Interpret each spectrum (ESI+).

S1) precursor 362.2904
81.070;506 "C6H9+"
93.070;417 "C7H9+"
95.086;495 "C7H11+"
109.101;571 "C8H13+"
135.117;420 "C10H15+"
155.107;866 "C9H15O2+"
159.117;571 "C12H15+"
173.117;899 "C9H17O3+ (loss of C10H23NO2)"
177.128;632 "C12H17O+ (loss of C7H23NO4)"
187.133;987 "C10H19O3+ (loss of C9H21NO2)"
203.128;399 "C10H19O4+ (loss of C9H21NO)"
241.180;999
249.185;676 "C16H25O2+ (loss of C3H15NO3)"
295.227;355 "C18H31O3+ (loss of CH9NO2)"
What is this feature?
Ion formula probably C19H40NO5+. Estimated probability 0.81. Eluted at 10.0 min.

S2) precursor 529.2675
81.070;155 "C6H9+"
83.086;60 "C6H11+"
85.101;118 "C6H13+"
95.086;266 "C7H11+"
97.101;80 "C7H13+"
109.101;186 "C8H13+"
111.117;69 "C8H15+"
123.081;120
123.117;133 "C9H15+"
127.039;80 "C6H7O3+"
149.097;51 "C10H13O+"
211.206;253 "C14H27O+"
229.216;79 "C14H29O2+"
285.243;999 "C17H33O3+"
Identity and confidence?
Likely the lipid SQMG 14:0 (C23H44O11S, [M+H]+). Estimated probability 0.80. Eluted at 10.0 min.

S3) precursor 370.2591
95.086;328 "C7H11+"
97.065;284 "C6H9O+"
107.086;271 "C8H11+"
109.101;495 "C8H13+"
121.101;363
123.081;284
151.148;379 "C11H19+"
209.118;402 "C12H17O3+ (loss of C8H19NO2)"
219.138;999
237.112;657
279.232;319 "C18H31O2+ (loss of C2H5NO3)"
293.176;270 "C17H25O4+ (loss of C3H11NO)"
303.195;305 "C19H27O3+ (loss of CH9NO2)"
325.201;324 "C18H29O5+ (loss of C2H7N)"
What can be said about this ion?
Ion formula probably C20H36NO5+. Estimated probability 0.89. Eluted at 10.0 min.

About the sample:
Sample origin: Pseudo-nitzschia cuspidata
Mass spectrometer: Q Exactive
Treatment: jasmonic acid
Method: Q Exactive
Dataset: 220420 PcuspJA EnvMetabOrbi
Repository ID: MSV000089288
